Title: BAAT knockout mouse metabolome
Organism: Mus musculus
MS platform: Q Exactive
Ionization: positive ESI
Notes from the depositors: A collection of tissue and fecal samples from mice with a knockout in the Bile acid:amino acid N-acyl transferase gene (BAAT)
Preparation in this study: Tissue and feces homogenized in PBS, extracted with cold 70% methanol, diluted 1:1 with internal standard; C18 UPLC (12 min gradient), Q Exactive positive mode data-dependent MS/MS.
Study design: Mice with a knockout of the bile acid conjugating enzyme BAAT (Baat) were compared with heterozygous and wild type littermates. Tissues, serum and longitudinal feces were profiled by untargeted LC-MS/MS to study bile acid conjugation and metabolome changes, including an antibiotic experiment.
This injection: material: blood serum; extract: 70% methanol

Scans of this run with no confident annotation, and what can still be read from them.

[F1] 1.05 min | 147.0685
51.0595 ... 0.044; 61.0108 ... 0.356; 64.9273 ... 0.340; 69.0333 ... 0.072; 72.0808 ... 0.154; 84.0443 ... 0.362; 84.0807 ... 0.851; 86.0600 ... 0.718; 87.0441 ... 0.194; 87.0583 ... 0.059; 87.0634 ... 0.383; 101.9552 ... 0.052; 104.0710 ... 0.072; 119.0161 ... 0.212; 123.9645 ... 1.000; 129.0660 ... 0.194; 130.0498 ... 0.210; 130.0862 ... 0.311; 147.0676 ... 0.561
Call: Fragments with one fitting formula: 84.0807 C5H10N+, 72.0808 C4H10N+.

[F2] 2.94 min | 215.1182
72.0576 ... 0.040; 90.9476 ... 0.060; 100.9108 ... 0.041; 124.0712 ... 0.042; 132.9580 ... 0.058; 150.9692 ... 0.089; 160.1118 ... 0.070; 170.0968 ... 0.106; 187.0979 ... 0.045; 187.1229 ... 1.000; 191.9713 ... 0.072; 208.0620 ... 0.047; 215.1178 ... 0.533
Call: Composition C13H15N2O+; not identified further. This scan alone may not settle the call.
Annotated peaks: 215.1178 = C13H15N2O+ precursor; 187.1229 = C12H15N2+ (loss of CO); 170.0968 = C12H12N+ (loss of CH3NO); 160.1118 = C11H14N+ (loss of C2HNO)

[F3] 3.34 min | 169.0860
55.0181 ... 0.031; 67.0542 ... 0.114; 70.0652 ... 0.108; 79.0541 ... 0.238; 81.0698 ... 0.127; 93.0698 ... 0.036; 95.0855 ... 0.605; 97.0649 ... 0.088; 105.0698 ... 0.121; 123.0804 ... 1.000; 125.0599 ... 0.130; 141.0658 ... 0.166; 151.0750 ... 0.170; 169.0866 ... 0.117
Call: Mass differences fit H2O to 151.0750, CH2O2 to 123.0804, CH2O2 + H2O to 105.0698, C2H2O3 to 95.0855. Fragments with one fitting formula: 141.0658 C6H9N2O2+, 125.0599 C7H9O2+, 123.0804 C8H11O+, 105.0698 C8H9+, 97.0649 C6H9O+, 95.0855 C7H11+, 81.0698 C6H9+, 79.0541 C6H7+, 67.0542 C5H7+.

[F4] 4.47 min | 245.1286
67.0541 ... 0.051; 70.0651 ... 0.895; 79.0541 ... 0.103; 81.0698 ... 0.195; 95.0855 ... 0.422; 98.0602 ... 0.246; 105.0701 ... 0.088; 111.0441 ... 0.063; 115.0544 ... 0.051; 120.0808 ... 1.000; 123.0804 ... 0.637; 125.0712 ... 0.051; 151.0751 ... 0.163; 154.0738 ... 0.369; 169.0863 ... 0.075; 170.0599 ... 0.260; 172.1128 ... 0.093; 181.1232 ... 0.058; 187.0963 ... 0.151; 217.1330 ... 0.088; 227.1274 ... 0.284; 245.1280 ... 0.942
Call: [M+H]+ of C14H16N2O2; a weak lead is cyclo(L-Phe-D-Pro), O=C1NC(Cc2ccccc2)C(=O)N2CCCC12 or something close to it.
Structure candidates for C14H16N2O2 [M+H]+, most likely first: 0.53 cyclo(L-Phe-D-Pro), O=C1NC(Cc2ccccc2)C(=O)N2CCCC12; 0.04 O=C1NC(=O)C(Cc2ccccc2)N2CCCC12; 0.43 not listed
Annotated peaks: 245.1280 = C14H17N2O2+ precursor; 217.1330 = C13H17N2O+ (loss of CO); 172.1128 = C12H14N+ (loss of C2H3NO2); 170.0599 = C11H8NO+ (loss of C3H9NO); 154.0738 = C7H10N2O2+•; 151.0751 = C9H11O2+ (loss of C5H6N2); 125.0712 = C6H9N2O+; 123.0804 = C8H11O+; 115.0544 = C9H7+; 111.0441 = C6H7O2+; 105.0701 = C8H9+; 98.0602 = C5H8NO+; 95.0855 = C7H11+; 81.0698 = C6H9+; 79.0541 = C6H7+; 70.0651 = C4H8N+; 67.0541 = C5H7+

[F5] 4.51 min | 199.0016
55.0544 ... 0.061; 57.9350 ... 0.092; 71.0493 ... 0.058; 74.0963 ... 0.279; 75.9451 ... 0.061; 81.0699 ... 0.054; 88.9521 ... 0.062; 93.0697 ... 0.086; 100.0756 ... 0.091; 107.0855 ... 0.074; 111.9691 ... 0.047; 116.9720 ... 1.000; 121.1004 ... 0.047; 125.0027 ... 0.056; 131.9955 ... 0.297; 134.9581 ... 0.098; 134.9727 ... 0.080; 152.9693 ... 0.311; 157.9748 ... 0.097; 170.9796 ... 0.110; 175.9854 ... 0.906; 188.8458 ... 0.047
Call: Reads as inorganic or metal-containing ion.

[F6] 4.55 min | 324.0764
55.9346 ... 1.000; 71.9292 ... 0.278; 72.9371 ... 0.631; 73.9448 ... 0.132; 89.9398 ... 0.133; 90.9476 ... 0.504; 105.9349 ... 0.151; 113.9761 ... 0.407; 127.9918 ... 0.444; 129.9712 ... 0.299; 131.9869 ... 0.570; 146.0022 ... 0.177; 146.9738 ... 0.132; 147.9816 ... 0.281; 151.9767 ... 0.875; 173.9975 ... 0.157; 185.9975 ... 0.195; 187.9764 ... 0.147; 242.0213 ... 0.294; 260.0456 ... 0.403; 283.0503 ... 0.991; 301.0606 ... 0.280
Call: Likely iron adduct ion: FeC13H20N2O4+.

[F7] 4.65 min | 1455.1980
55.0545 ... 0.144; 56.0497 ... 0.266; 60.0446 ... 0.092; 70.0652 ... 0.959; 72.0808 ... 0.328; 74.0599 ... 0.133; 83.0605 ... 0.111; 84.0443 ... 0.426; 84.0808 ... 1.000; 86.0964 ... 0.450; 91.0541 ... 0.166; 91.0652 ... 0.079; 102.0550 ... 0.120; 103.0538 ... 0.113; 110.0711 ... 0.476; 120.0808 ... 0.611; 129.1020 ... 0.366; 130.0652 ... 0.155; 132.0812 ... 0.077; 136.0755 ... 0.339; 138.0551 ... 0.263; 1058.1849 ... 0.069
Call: Fragments with one fitting formula: 138.0551 C7H8NO2+, 136.0755 C8H10NO+, 132.0812 C9H10N+, 130.0652 C9H8N+, 129.1020 C6H13N2O+, 110.0711 C5H8N3+, 103.0538 C8H7+, 102.0550 C4H8NO2+, 91.0541 C7H7+, 86.0964 C5H12N+, 84.0808 C5H10N+, 84.0443 C4H6NO+, 83.0605 C4H7N2+, 74.0599 C3H8NO+, 72.0808 C4H10N+, 70.0652 C4H8N+, 60.0446 C2H6NO+, 56.0497 C3H6N+, 55.0545 C4H7+.

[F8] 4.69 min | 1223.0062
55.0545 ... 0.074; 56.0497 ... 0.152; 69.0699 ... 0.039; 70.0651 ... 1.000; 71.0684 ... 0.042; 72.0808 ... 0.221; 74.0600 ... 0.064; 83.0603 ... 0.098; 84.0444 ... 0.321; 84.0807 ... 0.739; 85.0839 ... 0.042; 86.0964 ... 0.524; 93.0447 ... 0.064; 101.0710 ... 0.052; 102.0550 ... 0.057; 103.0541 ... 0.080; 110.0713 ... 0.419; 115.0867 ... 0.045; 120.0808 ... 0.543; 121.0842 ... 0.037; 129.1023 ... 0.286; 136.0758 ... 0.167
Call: Fragments with one fitting formula: 136.0758 C8H10NO+, 129.1023 C6H13N2O+, 110.0713 C5H8N3+, 103.0541 C8H7+, 102.0550 C4H8NO2+, 101.0710 C4H9N2O+, 93.0447 C5H5N2+, 86.0964 C5H12N+, 84.0807 C5H10N+, 84.0444 C4H6NO+, 83.0603 C4H7N2+, 74.0600 C3H8NO+, 72.0808 C4H10N+, 70.0651 C4H8N+, 56.0497 C3H6N+, 55.0545 C4H7+.

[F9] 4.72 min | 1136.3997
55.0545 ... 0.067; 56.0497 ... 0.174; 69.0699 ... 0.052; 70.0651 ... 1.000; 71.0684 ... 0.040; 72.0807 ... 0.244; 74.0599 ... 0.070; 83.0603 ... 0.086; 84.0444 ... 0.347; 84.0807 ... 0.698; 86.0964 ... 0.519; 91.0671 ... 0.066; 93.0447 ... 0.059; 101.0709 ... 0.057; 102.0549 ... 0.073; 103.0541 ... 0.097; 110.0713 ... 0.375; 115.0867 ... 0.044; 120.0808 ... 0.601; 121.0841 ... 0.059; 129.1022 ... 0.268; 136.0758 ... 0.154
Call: Fragments with one fitting formula: 136.0758 C8H10NO+, 129.1022 C6H13N2O+, 110.0713 C5H8N3+, 103.0541 C8H7+, 102.0549 C4H8NO2+, 101.0709 C4H9N2O+, 93.0447 C5H5N2+, 86.0964 C5H12N+, 84.0807 C5H10N+, 84.0444 C4H6NO+, 83.0603 C4H7N2+, 74.0599 C3H8NO+, 72.0807 C4H10N+, 70.0651 C4H8N+, 69.0699 C5H9+, 56.0497 C3H6N+, 55.0545 C4H7+.

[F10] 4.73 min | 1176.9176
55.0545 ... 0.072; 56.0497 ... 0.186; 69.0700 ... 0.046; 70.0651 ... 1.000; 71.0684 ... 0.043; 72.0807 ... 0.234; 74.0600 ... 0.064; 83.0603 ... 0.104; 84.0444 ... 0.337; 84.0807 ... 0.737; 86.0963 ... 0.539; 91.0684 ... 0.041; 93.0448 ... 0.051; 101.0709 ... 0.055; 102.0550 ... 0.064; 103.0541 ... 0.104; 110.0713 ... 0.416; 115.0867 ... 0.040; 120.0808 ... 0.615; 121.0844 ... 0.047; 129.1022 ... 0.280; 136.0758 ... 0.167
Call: Fragments with one fitting formula: 136.0758 C8H10NO+, 129.1022 C6H13N2O+, 110.0713 C5H8N3+, 103.0541 C8H7+, 102.0550 C4H8NO2+, 101.0709 C4H9N2O+, 93.0448 C5H5N2+, 86.0963 C5H12N+, 84.0807 C5H10N+, 84.0444 C4H6NO+, 83.0603 C4H7N2+, 74.0600 C3H8NO+, 72.0807 C4H10N+, 70.0651 C4H8N+, 56.0497 C3H6N+, 55.0545 C4H7+.

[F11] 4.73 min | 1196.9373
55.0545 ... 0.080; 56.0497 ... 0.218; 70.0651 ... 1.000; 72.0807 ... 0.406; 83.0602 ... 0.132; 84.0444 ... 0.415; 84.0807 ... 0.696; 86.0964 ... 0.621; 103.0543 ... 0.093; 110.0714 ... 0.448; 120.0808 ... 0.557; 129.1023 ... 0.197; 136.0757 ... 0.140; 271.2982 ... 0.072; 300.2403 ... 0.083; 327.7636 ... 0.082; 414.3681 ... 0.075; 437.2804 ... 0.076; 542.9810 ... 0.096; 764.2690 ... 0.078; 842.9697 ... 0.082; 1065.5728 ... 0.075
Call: Fragments with one fitting formula: 136.0757 C8H10NO+, 129.1023 C6H13N2O+, 110.0714 C5H8N3+, 103.0543 C8H7+, 86.0964 C5H12N+, 84.0807 C5H10N+, 84.0444 C4H6NO+, 83.0602 C4H7N2+, 72.0807 C4H10N+, 70.0651 C4H8N+, 56.0497 C3H6N+, 55.0545 C4H7+.

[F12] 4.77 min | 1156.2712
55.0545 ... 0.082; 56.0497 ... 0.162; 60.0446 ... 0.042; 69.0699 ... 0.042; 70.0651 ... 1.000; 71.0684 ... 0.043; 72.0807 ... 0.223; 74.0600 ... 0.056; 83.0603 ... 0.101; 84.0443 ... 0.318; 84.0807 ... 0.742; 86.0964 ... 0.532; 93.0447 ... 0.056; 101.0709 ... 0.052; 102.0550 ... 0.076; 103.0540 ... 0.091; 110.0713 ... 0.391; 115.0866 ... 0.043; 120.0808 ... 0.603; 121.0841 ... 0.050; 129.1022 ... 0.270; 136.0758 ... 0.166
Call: Fragments with one fitting formula: 136.0758 C8H10NO+, 129.1022 C6H13N2O+, 110.0713 C5H8N3+, 103.0540 C8H7+, 102.0550 C4H8NO2+, 101.0709 C4H9N2O+, 93.0447 C5H5N2+, 86.0964 C5H12N+, 84.0807 C5H10N+, 84.0443 C4H6NO+, 83.0603 C4H7N2+, 74.0600 C3H8NO+, 72.0807 C4H10N+, 70.0651 C4H8N+, 56.0497 C3H6N+, 55.0545 C4H7+.

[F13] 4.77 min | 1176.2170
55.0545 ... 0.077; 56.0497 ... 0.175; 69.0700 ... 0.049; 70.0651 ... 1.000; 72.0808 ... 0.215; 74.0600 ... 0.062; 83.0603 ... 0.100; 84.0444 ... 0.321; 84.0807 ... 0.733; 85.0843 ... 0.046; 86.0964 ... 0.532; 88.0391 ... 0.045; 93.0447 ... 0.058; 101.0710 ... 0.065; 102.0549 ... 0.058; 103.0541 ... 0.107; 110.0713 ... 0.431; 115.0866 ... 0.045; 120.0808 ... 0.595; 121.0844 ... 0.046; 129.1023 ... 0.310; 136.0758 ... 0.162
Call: Fragments with one fitting formula: 136.0758 C8H10NO+, 129.1023 C6H13N2O+, 110.0713 C5H8N3+, 103.0541 C8H7+, 102.0549 C4H8NO2+, 101.0710 C4H9N2O+, 93.0447 C5H5N2+, 86.0964 C5H12N+, 84.0807 C5H10N+, 84.0444 C4H6NO+, 83.0603 C4H7N2+, 74.0600 C3H8NO+, 72.0808 C4H10N+, 70.0651 C4H8N+, 56.0497 C3H6N+, 55.0545 C4H7+.

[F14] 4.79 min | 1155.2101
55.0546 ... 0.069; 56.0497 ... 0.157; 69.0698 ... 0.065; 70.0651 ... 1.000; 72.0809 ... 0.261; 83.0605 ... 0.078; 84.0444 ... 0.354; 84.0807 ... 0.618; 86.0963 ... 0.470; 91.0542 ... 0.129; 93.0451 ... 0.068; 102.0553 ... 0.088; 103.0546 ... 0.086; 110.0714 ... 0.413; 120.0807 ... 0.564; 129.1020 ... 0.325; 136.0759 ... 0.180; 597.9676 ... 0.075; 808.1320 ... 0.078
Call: Fragments with one fitting formula: 136.0759 C8H10NO+, 129.1020 C6H13N2O+, 110.0714 C5H8N3+, 103.0546 C8H7+, 102.0553 C4H8NO2+, 93.0451 C5H5N2+, 91.0542 C7H7+, 86.0963 C5H12N+, 84.0807 C5H10N+, 84.0444 C4H6NO+, 83.0605 C4H7N2+, 72.0809 C4H10N+, 70.0651 C4H8N+, 69.0698 C5H9+, 56.0497 C3H6N+, 55.0546 C4H7+.

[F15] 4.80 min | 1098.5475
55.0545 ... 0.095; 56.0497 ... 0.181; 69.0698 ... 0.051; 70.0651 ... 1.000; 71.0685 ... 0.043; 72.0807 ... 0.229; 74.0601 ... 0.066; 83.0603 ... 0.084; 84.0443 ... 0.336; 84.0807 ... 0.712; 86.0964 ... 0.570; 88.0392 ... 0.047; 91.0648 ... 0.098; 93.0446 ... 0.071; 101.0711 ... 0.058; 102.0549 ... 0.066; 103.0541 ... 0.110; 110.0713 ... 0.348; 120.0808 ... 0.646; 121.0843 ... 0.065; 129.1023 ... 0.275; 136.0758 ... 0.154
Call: Fragments with one fitting formula: 136.0758 C8H10NO+, 129.1023 C6H13N2O+, 110.0713 C5H8N3+, 103.0541 C8H7+, 102.0549 C4H8NO2+, 101.0711 C4H9N2O+, 93.0446 C5H5N2+, 86.0964 C5H12N+, 84.0807 C5H10N+, 84.0443 C4H6NO+, 83.0603 C4H7N2+, 74.0601 C3H8NO+, 72.0807 C4H10N+, 70.0651 C4H8N+, 69.0698 C5H9+, 56.0497 C3H6N+, 55.0545 C4H7+.

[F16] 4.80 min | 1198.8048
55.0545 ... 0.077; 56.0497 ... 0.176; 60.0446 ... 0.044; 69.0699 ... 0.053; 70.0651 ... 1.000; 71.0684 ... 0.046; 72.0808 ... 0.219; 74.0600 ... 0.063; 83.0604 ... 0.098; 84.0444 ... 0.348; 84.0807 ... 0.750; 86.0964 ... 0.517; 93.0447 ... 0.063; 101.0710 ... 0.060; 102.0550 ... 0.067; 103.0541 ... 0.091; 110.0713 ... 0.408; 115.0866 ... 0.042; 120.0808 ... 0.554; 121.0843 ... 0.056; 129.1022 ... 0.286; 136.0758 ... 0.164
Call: Fragments with one fitting formula: 136.0758 C8H10NO+, 129.1022 C6H13N2O+, 110.0713 C5H8N3+, 103.0541 C8H7+, 102.0550 C4H8NO2+, 101.0710 C4H9N2O+, 93.0447 C5H5N2+, 86.0964 C5H12N+, 84.0807 C5H10N+, 84.0444 C4H6NO+, 83.0604 C4H7N2+, 74.0600 C3H8NO+, 72.0808 C4H10N+, 70.0651 C4H8N+, 69.0699 C5H9+, 56.0497 C3H6N+, 55.0545 C4H7+.

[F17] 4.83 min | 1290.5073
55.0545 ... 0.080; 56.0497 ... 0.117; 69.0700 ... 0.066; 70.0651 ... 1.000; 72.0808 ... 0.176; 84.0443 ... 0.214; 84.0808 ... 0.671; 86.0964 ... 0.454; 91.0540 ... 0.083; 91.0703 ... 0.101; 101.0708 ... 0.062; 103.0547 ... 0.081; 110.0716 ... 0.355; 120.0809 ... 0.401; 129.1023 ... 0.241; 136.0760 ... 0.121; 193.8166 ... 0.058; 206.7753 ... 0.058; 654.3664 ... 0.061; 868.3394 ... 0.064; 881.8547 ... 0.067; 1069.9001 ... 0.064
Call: Fragments with one fitting formula: 136.0760 C8H10NO+, 129.1023 C6H13N2O+, 110.0716 C5H8N3+, 103.0547 C8H7+, 101.0708 C4H9N2O+, 91.0540 C7H7+, 86.0964 C5H12N+, 84.0808 C5H10N+, 84.0443 C4H6NO+, 72.0808 C4H10N+, 70.0651 C4H8N+, 69.0700 C5H9+, 56.0497 C3H6N+, 55.0545 C4H7+.

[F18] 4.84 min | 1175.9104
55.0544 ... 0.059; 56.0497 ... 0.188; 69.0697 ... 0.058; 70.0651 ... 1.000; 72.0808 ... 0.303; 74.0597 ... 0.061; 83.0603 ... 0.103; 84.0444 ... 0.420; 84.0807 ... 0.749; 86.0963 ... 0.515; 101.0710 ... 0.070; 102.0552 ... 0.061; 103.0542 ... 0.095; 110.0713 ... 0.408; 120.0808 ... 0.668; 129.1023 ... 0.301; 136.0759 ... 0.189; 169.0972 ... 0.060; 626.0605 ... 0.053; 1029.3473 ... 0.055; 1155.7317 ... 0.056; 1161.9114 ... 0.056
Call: Fragments with one fitting formula: 169.0972 C8H13N2O2+, 136.0759 C8H10NO+, 129.1023 C6H13N2O+, 110.0713 C5H8N3+, 103.0542 C8H7+, 102.0552 C4H8NO2+, 101.0710 C4H9N2O+, 86.0963 C5H12N+, 84.0807 C5H10N+, 84.0444 C4H6NO+, 83.0603 C4H7N2+, 74.0597 C3H8NO+, 72.0808 C4H10N+, 70.0651 C4H8N+, 69.0697 C5H9+, 56.0497 C3H6N+, 55.0544 C4H7+.

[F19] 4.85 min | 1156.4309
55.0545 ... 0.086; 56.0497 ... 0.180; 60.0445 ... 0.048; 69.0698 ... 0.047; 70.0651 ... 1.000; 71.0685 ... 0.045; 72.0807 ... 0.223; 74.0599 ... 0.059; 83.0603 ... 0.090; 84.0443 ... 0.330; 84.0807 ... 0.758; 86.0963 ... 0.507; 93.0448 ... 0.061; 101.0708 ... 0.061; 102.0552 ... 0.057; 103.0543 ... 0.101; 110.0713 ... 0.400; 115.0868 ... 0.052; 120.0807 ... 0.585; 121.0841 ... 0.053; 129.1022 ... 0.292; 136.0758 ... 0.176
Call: Fragments with one fitting formula: 136.0758 C8H10NO+, 129.1022 C6H13N2O+, 115.0868 C5H11N2O+, 110.0713 C5H8N3+, 103.0543 C8H7+, 102.0552 C4H8NO2+, 101.0708 C4H9N2O+, 93.0448 C5H5N2+, 86.0963 C5H12N+, 84.0807 C5H10N+, 84.0443 C4H6NO+, 83.0603 C4H7N2+, 74.0599 C3H8NO+, 72.0807 C4H10N+, 70.0651 C4H8N+, 56.0497 C3H6N+, 55.0545 C4H7+.

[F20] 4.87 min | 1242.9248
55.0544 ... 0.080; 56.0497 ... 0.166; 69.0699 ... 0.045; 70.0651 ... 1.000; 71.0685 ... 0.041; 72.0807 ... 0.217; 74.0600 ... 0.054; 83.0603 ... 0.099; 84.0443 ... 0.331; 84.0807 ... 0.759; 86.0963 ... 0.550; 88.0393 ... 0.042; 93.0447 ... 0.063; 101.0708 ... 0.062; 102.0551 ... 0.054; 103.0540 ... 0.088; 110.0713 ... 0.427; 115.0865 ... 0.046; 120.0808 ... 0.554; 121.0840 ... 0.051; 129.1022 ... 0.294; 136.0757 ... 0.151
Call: Fragments with one fitting formula: 136.0757 C8H10NO+, 129.1022 C6H13N2O+, 110.0713 C5H8N3+, 103.0540 C8H7+, 102.0551 C4H8NO2+, 101.0708 C4H9N2O+, 93.0447 C5H5N2+, 86.0963 C5H12N+, 84.0807 C5H10N+, 84.0443 C4H6NO+, 83.0603 C4H7N2+, 74.0600 C3H8NO+, 72.0807 C4H10N+, 70.0651 C4H8N+, 56.0497 C3H6N+, 55.0544 C4H7+.

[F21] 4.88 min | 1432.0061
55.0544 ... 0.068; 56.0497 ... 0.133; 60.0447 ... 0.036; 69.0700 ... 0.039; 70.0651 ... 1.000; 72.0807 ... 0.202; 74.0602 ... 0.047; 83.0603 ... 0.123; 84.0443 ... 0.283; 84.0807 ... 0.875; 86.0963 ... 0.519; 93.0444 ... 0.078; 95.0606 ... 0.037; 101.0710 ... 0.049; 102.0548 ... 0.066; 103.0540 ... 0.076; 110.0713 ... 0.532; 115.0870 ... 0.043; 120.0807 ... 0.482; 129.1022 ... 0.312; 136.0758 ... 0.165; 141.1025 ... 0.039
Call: Fragments with one fitting formula: 136.0758 C8H10NO+, 129.1022 C6H13N2O+, 110.0713 C5H8N3+, 103.0540 C8H7+, 102.0548 C4H8NO2+, 93.0444 C5H5N2+, 86.0963 C5H12N+, 84.0807 C5H10N+, 84.0443 C4H6NO+, 83.0603 C4H7N2+, 72.0807 C4H10N+, 70.0651 C4H8N+, 56.0497 C3H6N+, 55.0544 C4H7+.

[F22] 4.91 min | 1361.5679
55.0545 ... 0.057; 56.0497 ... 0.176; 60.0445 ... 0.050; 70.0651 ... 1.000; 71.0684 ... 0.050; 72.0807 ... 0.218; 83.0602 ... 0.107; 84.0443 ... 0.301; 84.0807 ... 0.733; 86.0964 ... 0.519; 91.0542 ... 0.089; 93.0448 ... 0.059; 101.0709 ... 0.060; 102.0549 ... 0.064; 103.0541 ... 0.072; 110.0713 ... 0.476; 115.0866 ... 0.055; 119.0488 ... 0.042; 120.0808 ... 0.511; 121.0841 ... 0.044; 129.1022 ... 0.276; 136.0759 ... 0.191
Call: Fragments with one fitting formula: 136.0759 C8H10NO+, 129.1022 C6H13N2O+, 115.0866 C5H11N2O+, 110.0713 C5H8N3+, 103.0541 C8H7+, 102.0549 C4H8NO2+, 101.0709 C4H9N2O+, 93.0448 C5H5N2+, 91.0542 C7H7+, 86.0964 C5H12N+, 84.0807 C5H10N+, 84.0443 C4H6NO+, 83.0602 C4H7N2+, 72.0807 C4H10N+, 70.0651 C4H8N+, 56.0497 C3H6N+, 55.0545 C4H7+.
